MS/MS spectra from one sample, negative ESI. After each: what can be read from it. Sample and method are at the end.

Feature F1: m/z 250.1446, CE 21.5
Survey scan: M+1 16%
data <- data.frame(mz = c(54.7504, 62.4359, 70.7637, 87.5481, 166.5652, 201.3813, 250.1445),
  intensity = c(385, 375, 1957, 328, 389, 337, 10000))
Likely inorganic or metal-containing ion. A better scan would help confirm this. (p = 0.78). RT 2.8 min.

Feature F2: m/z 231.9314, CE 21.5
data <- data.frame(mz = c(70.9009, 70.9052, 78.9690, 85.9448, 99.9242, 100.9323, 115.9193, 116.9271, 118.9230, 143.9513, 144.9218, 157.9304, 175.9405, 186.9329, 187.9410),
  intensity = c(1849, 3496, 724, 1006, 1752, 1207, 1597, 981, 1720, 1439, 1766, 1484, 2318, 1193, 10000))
Likely inorganic or metal-containing ion. (p = 0.80). RT 2.8 min.

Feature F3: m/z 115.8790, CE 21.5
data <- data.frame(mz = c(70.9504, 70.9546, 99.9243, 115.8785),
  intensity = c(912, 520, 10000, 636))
Likely inorganic or metal-containing ion. A better scan would help confirm this. (p = 0.78) The spectrum may be mixed. RT 2.8 min.

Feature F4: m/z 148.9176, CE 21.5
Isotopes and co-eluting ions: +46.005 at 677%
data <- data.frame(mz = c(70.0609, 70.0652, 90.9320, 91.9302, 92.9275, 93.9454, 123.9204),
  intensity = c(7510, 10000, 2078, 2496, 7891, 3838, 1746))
Likely inorganic or metal-containing ion. (p = 0.80). RT 2.8 min.

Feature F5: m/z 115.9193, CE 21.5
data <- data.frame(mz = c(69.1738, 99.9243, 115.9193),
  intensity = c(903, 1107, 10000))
Likely inorganic or metal-containing ion. A better scan would help confirm this. (p = 0.78). RT 2.9 min.

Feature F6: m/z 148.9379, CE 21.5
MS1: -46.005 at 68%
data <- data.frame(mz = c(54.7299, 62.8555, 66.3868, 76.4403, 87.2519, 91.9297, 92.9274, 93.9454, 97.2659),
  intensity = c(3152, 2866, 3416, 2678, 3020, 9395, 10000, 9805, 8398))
Likely inorganic or metal-containing ion. A better scan would help confirm this. (p = 0.78). RT 2.9 min.

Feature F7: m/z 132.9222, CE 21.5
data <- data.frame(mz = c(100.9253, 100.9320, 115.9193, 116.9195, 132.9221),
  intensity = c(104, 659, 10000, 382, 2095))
Likely inorganic or metal-containing ion. A better scan would help confirm this. (p = 0.78). RT 2.9 min.

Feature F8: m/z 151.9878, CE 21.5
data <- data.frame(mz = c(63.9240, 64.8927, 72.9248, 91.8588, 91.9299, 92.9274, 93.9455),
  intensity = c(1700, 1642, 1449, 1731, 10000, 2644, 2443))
Likely inorganic or metal-containing ion. A better scan would help confirm this. (p = 0.78). RT 2.9 min.

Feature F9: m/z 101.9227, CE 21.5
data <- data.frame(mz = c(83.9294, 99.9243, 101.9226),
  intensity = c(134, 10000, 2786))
Likely inorganic or metal-containing ion. A better scan would help confirm this. (p = 0.78) The spectrum may be mixed. RT 2.9 min.

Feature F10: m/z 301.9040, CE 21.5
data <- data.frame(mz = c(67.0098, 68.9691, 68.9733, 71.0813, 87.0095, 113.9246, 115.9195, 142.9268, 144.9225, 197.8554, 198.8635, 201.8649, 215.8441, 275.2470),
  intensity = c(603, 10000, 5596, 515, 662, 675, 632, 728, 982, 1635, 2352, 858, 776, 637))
Likely inorganic or metal-containing ion. (p = 0.65). RT 2.9 min.

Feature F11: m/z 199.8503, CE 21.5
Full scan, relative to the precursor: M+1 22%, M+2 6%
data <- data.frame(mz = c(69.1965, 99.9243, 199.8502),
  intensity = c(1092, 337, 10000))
Likely inorganic or metal-containing ion. A better scan would help confirm this. (p = 0.78). RT 2.9 min.

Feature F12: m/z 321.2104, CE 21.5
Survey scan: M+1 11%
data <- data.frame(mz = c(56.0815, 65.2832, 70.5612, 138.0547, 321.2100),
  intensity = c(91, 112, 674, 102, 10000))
Best ion formula, uncertain: C16H33O4S-. A better scan would help confirm this. RT 3.0 min.

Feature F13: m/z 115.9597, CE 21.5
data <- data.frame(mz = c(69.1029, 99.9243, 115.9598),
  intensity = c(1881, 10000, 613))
Likely inorganic or metal-containing ion. A better scan would help confirm this. (p = 0.78) The spectrum may be mixed. RT 3.0 min.

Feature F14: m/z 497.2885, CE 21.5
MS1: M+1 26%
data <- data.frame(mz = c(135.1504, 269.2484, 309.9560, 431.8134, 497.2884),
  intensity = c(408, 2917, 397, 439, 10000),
  ion = c(NA, "C17H33O2-", NA, NA, "C23H46O9P- precursor"))
Tentatively the lipid LPG 17:0 (C23H47O9P, [M-H]-). (p = 0.53). RT 3.0 min.

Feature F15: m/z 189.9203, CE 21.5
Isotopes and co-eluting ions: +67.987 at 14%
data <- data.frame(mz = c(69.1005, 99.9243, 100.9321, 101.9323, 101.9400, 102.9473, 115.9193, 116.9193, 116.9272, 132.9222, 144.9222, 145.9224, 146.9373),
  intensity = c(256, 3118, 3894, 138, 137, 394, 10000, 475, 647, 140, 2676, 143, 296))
Likely inorganic or metal-containing ion. (p = 0.80). RT 3.0 min.

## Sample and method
Species: Solanum lycopersicum
Mass spectrometer: Thermo Q Exactive Plus Orbitrap
Run details: strain: Moneymaker; treatment: control (no waterlogging); material: roots; extract: isopropanol/chloroform/methanol lipid extraction; method: C30 reversed phase, negative mode; chromatography: Reversed phase; Thermo Accucore C30 (150 x 2.1mm,2.6um)
Dataset: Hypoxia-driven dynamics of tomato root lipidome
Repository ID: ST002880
